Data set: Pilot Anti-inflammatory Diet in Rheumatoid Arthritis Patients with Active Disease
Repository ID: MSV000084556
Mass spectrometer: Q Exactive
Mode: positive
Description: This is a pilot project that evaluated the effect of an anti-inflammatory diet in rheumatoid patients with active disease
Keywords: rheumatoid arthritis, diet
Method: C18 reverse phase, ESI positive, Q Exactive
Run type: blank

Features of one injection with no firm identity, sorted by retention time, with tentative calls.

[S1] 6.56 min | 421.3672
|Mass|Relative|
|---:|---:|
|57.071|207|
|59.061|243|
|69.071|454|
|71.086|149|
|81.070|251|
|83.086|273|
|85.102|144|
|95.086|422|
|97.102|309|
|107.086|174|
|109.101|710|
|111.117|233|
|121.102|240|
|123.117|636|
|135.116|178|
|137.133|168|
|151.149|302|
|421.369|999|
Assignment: Likely formula C27H48O3 ([M+H]+, ion C27H49O3+). Estimated probability 0.71.
Annotated peaks: 421.369 = C27H49O3+ precursor | 151.149 = C11H19+ | 137.133 = C10H17+ | 135.116 = C10H15+ | 123.117 = C9H15+ | 121.102 = C9H13+ | 111.117 = C8H15+ | 109.101 = C8H13+ | 107.086 = C8H11+ | 97.102 = C7H13+ | 95.086 = C7H11+ | 85.102 = C6H13+ | 83.086 = C6H11+ | 81.070 = C6H9+ | 71.086 = C5H11+ | 69.071 = C5H9+ | 57.071 = C4H9+

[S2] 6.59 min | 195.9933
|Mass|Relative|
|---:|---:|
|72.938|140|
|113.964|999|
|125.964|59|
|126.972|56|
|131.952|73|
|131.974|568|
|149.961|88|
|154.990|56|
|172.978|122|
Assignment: Likely inorganic or metal-containing ion. Estimated probability 0.80.

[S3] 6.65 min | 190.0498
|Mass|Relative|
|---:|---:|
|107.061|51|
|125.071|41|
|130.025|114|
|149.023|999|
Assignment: Tentative composition C10H8NO3+. The call may need more than this one scan. Estimated probability 0.83.
Annotated peaks: 149.023 = C8H5O3+ (loss of C2H3N)

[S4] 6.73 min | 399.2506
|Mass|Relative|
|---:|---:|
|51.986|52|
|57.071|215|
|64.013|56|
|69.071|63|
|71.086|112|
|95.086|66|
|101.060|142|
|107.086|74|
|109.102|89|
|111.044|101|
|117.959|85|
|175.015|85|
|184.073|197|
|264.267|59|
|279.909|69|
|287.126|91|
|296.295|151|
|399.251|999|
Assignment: Low-mass fragments fit 111.044 C6H7O2+, 109.102 C8H13+, 107.086 C8H11+, 101.060 C5H9O2+, 95.086 C7H11+, 71.086 C5H11+. Formula: undetermined. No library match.

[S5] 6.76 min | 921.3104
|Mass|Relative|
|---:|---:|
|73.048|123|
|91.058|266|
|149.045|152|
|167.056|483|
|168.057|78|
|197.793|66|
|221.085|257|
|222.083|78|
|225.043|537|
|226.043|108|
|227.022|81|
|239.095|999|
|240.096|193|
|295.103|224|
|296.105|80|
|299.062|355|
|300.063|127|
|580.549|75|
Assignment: Likely siloxane background ion. Estimated probability 0.95.

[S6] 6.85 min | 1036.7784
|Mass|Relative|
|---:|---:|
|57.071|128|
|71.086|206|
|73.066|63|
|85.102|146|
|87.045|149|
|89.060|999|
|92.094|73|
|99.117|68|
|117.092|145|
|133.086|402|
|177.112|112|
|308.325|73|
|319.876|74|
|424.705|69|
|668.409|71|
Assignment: Low-mass fragments fit 133.086 C6H13O3+, 117.092 C6H13O2+, 99.117 C7H15+, 89.060 C4H9O2+, 87.045 C4H7O2+, 85.102 C6H13+, 73.066 C4H9O+, 71.086 C5H11+, 57.071 C4H9+. Often a marker: 133.086 (polyethylene glycol unit), 89.060 (polyethylene glycol unit); isomers are possible. Formula: undetermined. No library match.

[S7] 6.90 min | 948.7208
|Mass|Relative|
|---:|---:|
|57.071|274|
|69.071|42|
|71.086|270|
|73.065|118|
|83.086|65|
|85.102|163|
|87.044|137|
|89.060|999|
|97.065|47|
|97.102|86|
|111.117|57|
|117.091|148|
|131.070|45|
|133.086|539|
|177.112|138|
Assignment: Likely formula C48H98O16 ([M+NH4]+, ion C48H102NO16+). Estimated probability 0.85.
Candidates for C48H98O16 [M+NH4]+, with the chance of each: CCCCCCCCCCCCCCCCCCOCCOCCOCCOCCOCCOCCOCCOCCOCCOCCOCCOCCOCCOCCOCCO (0.48) | other (0.52)
Annotated peaks: 177.112 = C8H17O4+ | 133.086 = C6H13O3+ | 131.070 = C6H11O3+ | 117.091 = C6H13O2+ | 111.117 = C8H15+ | 97.102 = C7H13+ | 97.065 = C6H9O+ | 89.060 = C4H9O2+ | 87.044 = C4H7O2+ | 85.102 = C6H13+ | 83.086 = C6H11+ | 73.065 = C4H9O+ | 71.086 = C5H11+ | 69.071 = C5H9+ | 57.071 = C4H9+

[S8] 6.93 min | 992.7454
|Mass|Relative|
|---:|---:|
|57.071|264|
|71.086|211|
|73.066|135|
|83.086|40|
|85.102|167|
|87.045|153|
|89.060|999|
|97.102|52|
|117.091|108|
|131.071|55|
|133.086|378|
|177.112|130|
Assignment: [M+NH4]+ of C50H102O17; a weak lead is CCCCCCCCCCCCCCCCCCOCCOCCOCCOCCOCCOCCOCCOCCOCCOCCOCCOCCOCCOCCOCCOCCO or something close to it. Estimated probability 0.52.
Candidates for C50H102O17 [M+NH4]+, with the chance of each: CCCCCCCCCCCCCCCCCCOCCOCCOCCOCCOCCOCCOCCOCCOCCOCCOCCOCCOCCOCCOCCOCCO (0.40) | CC(C)CCCCCCCCCCCCCCCOCCOCCOCCOCCOCCOCCOCCOCCOCCOCCOCCOCCOCCOCCOCCOCCO (0.07) | other (0.53)
Annotated peaks: 177.112 = C8H17O4+ | 133.086 = C6H13O3+ | 131.071 = C6H11O3+ | 117.091 = C6H13O2+ | 97.102 = C7H13+ | 89.060 = C4H9O2+ | 87.045 = C4H7O2+ | 85.102 = C6H13+ | 83.086 = C6H11+ | 73.066 = C4H9O+ | 71.086 = C5H11+ | 57.071 = C4H9+

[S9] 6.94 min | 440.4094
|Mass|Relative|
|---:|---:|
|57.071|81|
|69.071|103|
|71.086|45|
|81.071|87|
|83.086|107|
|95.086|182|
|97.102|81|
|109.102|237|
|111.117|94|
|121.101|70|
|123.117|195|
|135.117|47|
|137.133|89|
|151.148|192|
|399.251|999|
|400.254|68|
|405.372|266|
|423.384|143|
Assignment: Likely formula C27H50O3 ([M+NH4]+, ion C27H54NO3+). Estimated probability 0.88.
Annotated peaks: 423.384 = C27H51O3+ (loss of NH3) | 405.372 = C27H49O2+ (loss of H2O + NH3) | 151.148 = C11H19+ | 137.133 = C10H17+ | 135.117 = C10H15+ | 123.117 = C9H15+ | 121.101 = C9H13+ | 111.117 = C8H15+ | 109.102 = C8H13+ | 97.102 = C7H13+ | 95.086 = C7H11+ | 83.086 = C6H11+ | 81.071 = C6H9+ | 71.086 = C5H11+ | 69.071 = C5H9+ | 57.071 = C4H9+

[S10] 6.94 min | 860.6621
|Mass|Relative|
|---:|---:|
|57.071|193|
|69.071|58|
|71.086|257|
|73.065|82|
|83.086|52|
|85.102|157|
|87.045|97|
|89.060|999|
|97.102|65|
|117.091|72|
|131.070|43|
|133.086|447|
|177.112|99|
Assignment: Likely formula C44H90O14 ([M+NH4]+, ion C44H94NO14+). Estimated probability 0.76.
Annotated peaks: 177.112 = C8H17O4+ | 133.086 = C6H13O3+ | 131.070 = C6H11O3+ | 117.091 = C6H13O2+ | 97.102 = C7H13+ | 89.060 = C4H9O2+ | 87.045 = C4H7O2+ | 85.102 = C6H13+ | 83.086 = C6H11+ | 73.065 = C4H9O+ | 71.086 = C5H11+ | 69.071 = C5H9+ | 57.071 = C4H9+

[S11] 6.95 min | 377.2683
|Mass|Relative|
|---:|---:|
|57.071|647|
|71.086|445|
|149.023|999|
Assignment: Likely formula C23H36O4 ([M+H]+, ion C23H37O4+). Estimated probability 0.98.
Candidates for C23H36O4 [M+H]+, with the chance of each: CC(C)CCCCCOC(=O)c1ccccc1C(=O)OCCCCC(C)C (in silico) (0.12) | other (0.88)
Annotated peaks: 149.023 = C8H5O3+ | 71.086 = C5H11+ | 57.071 = C4H9+

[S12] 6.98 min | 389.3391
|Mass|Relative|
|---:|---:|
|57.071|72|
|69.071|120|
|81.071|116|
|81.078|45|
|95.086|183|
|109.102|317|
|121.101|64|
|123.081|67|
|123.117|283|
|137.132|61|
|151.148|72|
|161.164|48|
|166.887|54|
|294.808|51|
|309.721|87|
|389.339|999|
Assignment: Low-mass fragments fit 151.148 C11H19+, 137.132 C10H17+, 123.117 C9H15+, 123.081 C8H11O+, 121.101 C9H13+, 109.102 C8H13+, 95.086 C7H11+, 81.071 C6H9+, 69.071 C5H9+. Formula: undetermined. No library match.

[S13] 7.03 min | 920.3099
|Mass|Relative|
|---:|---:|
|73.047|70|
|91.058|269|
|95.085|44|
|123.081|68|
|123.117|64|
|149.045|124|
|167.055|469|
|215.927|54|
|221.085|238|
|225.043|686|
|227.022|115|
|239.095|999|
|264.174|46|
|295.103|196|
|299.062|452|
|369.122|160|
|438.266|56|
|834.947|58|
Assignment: Likely siloxane background ion. Estimated probability 0.95.

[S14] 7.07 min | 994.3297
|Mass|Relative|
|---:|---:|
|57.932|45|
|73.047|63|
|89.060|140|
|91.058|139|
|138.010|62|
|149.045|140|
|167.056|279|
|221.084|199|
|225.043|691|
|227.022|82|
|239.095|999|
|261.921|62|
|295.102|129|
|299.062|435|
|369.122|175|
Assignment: Likely siloxane background ion. Estimated probability 0.95.

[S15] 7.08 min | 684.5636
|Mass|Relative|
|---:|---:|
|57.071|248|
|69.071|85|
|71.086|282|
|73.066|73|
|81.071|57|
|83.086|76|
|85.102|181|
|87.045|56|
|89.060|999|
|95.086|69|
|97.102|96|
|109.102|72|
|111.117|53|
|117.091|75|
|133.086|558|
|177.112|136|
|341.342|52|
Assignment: [M+NH4]+ of C36H74O10; a weak lead is CCCCCCCCCCCCCCCCCCOCCOCCOCCOCCOCCOCCOCCOCCOCCO or something close to it. Estimated probability 0.54.
Candidates for C36H74O10 [M+NH4]+, with the chance of each: CCCCCCCCCCCCCCCCCCOCCOCCOCCOCCOCCOCCOCCOCCOCCO (0.54) | other (0.46)
Annotated peaks: 341.342 = C22H45O2+ | 117.091 = C6H13O2+ | 111.117 = C8H15+ | 109.102 = C8H13+ | 97.102 = C7H13+ | 95.086 = C7H11+ | 87.045 = C4H7O2+ | 85.102 = C6H13+ | 83.086 = C6H11+ | 81.071 = C6H9+ | 73.066 = C4H9O+ | 71.086 = C5H11+ | 69.071 = C5H9+ | 57.071 = C4H9+
